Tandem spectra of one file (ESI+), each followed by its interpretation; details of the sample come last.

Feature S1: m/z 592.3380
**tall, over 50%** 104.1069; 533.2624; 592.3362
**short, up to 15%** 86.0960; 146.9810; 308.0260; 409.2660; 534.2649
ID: Tentatively the lipid LPC 22:5 (C30H52NO7P, [M+Na]+).
Peak assignments: 592.3362 C30H52NNaO7P+ (precursor); 533.2624 C27H43NaO7P+; 146.9810 C2H5NaO4P+; 104.1069 C5H14NO+; 86.0960 C5H12N+

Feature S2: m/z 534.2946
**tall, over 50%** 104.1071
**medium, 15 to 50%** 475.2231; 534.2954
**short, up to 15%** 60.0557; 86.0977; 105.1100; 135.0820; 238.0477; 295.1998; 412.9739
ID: Likely the lipid LPC 16:0 (C24H50NO7P, [M+K]+).
Peak assignments: 534.2954 C24H50KNO7P+ (precursor); 475.2231 C21H41KO7P+; 104.1071 C5H14NO+

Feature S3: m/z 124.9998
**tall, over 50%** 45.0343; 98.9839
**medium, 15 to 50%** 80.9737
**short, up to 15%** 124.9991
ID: C2H6O4P+; most likely C2H5O4P as [M+H]+. No structure assigned.
Candidates, with the chance of each: O=P1(O)OCCO1 as [M+H]+, p=0.39; 2-Hydroxyethyl phosphate, O=P(O)(O)OCCO as [M+H-H2O]+, p=0.08; other, p=0.53
Peak assignments: 124.9991 C2H6O4P+ (precursor); 98.9839 H4O4P+; 80.9737 H2O3P+; 45.0343 C2H5O+

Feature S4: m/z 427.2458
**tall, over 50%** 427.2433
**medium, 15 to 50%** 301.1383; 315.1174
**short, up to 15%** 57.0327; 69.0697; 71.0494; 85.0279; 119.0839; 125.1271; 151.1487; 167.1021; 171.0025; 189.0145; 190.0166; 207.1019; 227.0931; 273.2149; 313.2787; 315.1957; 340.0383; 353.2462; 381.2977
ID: C24H36NaO5+; most likely C24H36O5 as [M+Na]+. No structure assigned.

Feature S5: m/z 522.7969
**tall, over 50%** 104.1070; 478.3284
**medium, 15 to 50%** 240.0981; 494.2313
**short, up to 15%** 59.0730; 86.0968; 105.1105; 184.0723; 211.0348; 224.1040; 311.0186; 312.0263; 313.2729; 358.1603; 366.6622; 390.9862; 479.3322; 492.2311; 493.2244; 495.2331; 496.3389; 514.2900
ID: Small ions: 104.1070 C5H14NO+, 86.0968 C5H12N+. Often a marker: 104.1070 (choline); isomers are possible. Formula: undetermined. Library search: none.

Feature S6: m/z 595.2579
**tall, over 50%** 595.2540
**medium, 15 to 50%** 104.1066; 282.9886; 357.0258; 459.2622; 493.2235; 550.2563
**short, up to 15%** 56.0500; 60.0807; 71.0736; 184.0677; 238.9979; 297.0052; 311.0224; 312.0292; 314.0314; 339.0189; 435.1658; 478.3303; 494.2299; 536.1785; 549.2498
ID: Mass differences fit CH2O2 to 549.2498. Small ions: 104.1066 C5H14NO+, 60.0807 C3H10N+, 56.0500 C3H6N+. Often a marker: 104.1066 (choline); isomers are possible. Formula: undetermined. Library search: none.

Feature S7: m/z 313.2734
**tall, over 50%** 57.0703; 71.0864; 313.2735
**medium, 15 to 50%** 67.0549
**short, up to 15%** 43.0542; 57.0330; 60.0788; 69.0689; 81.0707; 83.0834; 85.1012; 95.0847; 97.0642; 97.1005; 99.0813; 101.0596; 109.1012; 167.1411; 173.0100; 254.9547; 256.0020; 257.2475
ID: Likely the lipid MG 16:0 (C19H38O4, [M+H-H2O]+).
Peak assignments: 313.2735 C19H37O3+ (precursor); 109.1012 C8H13+; 101.0596 C5H9O2+; 97.1005 C7H13+; 95.0847 C7H11+; 85.1012 C6H13+; 69.0689 C5H9+; 67.0549 C5H7+; 57.0703 C4H9+; 57.0330 C3H5O+; 43.0542 C3H7+

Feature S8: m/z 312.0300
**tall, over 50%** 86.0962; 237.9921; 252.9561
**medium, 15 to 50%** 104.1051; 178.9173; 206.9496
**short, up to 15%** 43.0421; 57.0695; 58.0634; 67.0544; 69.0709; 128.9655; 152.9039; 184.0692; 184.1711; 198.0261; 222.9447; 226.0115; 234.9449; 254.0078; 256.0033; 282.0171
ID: Mass differences fit C3H9N to 252.9561. Small ions: 86.0962 C5H12N+, 67.0544 C5H7+, 57.0695 C4H9+. Often a marker: 86.0962 (leucine or isoleucine immonium); isomers are possible. Formula: undetermined. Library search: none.

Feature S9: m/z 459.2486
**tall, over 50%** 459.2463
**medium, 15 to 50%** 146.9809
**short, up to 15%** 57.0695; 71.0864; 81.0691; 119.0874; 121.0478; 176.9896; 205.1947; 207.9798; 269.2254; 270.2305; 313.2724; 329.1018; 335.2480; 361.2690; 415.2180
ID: [M+Na]+ of C21H41O7P; a weak lead is C=COP(=O)(O)OCC(O)COC(=O)CCCCCCCCCCCCCCC or something close to it.
Candidates for C21H41O7P [M+Na]+, with the chance of each: C=COP(=O)(O)OCC(O)COC(=O)CCCCCCCCCCCCCCC, p=0.25; CCCCCCCCCCCCCCCC(=O)OCC(O)COP1(=O)OCCO1 (in silico), p=0.10; other, p=0.65
Peak assignments: 459.2463 C21H41NaO7P+ (precursor); 313.2724 C19H37O3+; 269.2254 C20H29+; 146.9809 C2H5NaO4P+; 81.0691 C6H9+; 57.0695 C4H9+

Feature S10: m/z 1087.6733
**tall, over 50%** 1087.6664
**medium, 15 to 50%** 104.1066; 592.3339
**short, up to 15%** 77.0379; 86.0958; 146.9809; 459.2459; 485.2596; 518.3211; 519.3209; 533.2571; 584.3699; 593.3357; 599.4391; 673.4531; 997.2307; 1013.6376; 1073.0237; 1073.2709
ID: Small ions: 104.1066 C5H14NO+, 86.0958 C5H12N+. Often a marker: 104.1066 (choline); isomers are possible. Formula: undetermined. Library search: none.

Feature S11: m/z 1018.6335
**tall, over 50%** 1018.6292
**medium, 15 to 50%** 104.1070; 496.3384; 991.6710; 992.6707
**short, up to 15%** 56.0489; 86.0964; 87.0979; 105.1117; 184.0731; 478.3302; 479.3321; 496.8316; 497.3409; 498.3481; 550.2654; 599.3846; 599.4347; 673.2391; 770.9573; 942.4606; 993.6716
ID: Small ions: 104.1070 C5H14NO+, 86.0964 C5H12N+. Often a marker: 104.1070 (choline); isomers are possible. Formula: undetermined. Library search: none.

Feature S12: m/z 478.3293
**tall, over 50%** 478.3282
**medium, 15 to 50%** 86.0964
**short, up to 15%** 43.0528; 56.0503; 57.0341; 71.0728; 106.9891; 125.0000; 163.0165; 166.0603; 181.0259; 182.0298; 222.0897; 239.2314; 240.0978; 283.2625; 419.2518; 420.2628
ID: Likely the lipid LPC 16:0 (C24H50NO7P, [M+H-H2O]+).
Peak assignments: 478.3282 C24H49NO6P+ (precursor); 125.0000 C2H6O4P+; 106.9891 C2H4O3P+; 86.0964 C5H12N+; 56.0503 C3H6N+

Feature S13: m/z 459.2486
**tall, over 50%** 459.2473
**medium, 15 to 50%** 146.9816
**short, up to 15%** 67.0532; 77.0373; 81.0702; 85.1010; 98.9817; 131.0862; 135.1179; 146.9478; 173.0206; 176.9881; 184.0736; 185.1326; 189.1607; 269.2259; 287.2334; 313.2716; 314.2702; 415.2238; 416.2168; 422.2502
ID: C21H41NaO7P+; most likely C21H41O7P as [M+Na]+. No structure assigned.
Candidates for C21H41O7P [M+Na]+, with the chance of each: C=COP(=O)(O)OCC(O)COC(=O)CCCCCCCCCCCCCCC, p=0.25; CCCCCCCCCCCCCCCC(=O)OCC(O)COP1(=O)OCCO1 (in silico), p=0.10; other, p=0.65
Peak assignments: 459.2473 C21H41NaO7P+ (precursor); 313.2716 C19H37O3+; 287.2334 C18H32NaO+; 185.1326 C14H17+; 146.9816 C2H5NaO4P+

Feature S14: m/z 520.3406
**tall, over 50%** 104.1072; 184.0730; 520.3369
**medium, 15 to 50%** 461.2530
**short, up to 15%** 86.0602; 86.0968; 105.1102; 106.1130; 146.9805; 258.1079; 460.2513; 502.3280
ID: Tentatively the lipid LPC 18:2 (C26H50NO7P, [M+H]+).
Peak assignments: 520.3369 C26H51NO7P+ (precursor); 502.3280 C26H49NO6P+; 184.0730 C5H15NO4P+; 104.1072 C5H14NO+; 86.0968 C5H12N+

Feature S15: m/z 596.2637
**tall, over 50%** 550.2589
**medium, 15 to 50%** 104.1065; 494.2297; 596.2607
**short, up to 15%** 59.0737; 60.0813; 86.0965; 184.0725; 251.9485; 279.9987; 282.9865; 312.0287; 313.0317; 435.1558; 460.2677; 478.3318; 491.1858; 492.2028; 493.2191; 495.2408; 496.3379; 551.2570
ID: Mass differences fit CH2O2 to 550.2589. Small ions: 104.1065 C5H14NO+, 86.0965 C5H12N+. Often a marker: 104.1065 (choline); isomers are possible. Candidate ion formulas, none certain: C24H42N3O14+ (score 0.11, explains 81%). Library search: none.

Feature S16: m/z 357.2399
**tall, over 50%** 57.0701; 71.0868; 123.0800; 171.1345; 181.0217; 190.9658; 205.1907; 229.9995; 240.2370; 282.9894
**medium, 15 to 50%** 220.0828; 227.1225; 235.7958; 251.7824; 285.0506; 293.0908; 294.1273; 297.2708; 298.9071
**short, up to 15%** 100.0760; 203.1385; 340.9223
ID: Small ions: 123.0800 C8H11O+, 100.0760 C5H10NO+, 57.0701 C4H9+. Formula: undetermined. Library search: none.

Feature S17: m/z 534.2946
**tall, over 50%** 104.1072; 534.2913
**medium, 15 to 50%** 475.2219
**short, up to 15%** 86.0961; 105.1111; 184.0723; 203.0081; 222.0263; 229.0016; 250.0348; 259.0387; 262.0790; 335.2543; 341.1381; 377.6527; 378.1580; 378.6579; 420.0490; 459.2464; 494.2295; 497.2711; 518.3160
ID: Likely the lipid LPC 16:0 (C24H50NO7P, [M+K]+).
Peak assignments: 534.2913 C24H50KNO7P+ (precursor); 475.2219 C21H41KO7P+; 104.1072 C5H14NO+; 86.0961 C5H12N+

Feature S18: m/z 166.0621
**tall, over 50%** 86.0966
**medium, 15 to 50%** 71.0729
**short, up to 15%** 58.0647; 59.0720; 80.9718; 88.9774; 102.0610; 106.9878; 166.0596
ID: Mass differences fit HPO3 to 86.0966. Small ions: 86.0966 C5H12N+, 58.0647 C3H8N+. Often a marker: 86.0966 (leucine or isoleucine immonium); isomers are possible. Candidate ion formulas, none certain: C5H13NO3P+ (score 0.21, explains 61%). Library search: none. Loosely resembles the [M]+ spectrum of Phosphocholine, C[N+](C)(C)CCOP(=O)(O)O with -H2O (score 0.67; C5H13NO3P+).

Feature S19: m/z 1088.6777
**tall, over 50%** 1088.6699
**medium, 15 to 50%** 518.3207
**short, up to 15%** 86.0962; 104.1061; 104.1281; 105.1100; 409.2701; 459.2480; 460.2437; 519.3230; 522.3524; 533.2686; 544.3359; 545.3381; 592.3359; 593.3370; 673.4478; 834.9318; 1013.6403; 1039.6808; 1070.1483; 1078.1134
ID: Small ions: 104.1061 C5H14NO+, 86.0962 C5H12N+. Often a marker: 104.1061 (choline); isomers are possible. Formula: undetermined. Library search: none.

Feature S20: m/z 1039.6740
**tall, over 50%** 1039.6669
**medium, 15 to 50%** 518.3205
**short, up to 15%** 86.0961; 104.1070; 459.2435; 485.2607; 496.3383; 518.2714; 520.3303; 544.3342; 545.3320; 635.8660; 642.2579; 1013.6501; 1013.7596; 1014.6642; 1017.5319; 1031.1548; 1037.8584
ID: Small ions: 104.1070 C5H14NO+, 86.0961 C5H12N+. Often a marker: 104.1070 (choline), 86.0961 (leucine or isoleucine immonium); isomers are possible. Formula: undetermined. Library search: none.

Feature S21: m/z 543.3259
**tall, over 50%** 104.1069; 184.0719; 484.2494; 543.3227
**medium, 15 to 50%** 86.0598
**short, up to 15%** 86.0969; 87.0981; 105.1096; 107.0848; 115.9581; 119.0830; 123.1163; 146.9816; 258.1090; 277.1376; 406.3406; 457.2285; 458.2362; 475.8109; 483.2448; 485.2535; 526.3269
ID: Small ions: 104.1069 C5H14NO+, 86.0598 C4H8NO+. Often a marker: 104.1069 (choline); isomers are possible. Formula: undetermined. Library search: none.

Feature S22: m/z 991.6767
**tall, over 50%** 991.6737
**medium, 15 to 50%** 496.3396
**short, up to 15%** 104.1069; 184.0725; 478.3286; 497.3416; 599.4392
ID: Ion formula probably C48H101N2O14P2+.
Peak assignments: 991.6737 C48H101N2O14P2+ (precursor); 599.4392 C29H64N2O8P+; 184.0725 C5H15NO4P+; 104.1069 C5H14NO+

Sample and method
Organism or sample type: Homo sapiens
Acquired on: 6545 Q-TOF LC/MS
Dataset: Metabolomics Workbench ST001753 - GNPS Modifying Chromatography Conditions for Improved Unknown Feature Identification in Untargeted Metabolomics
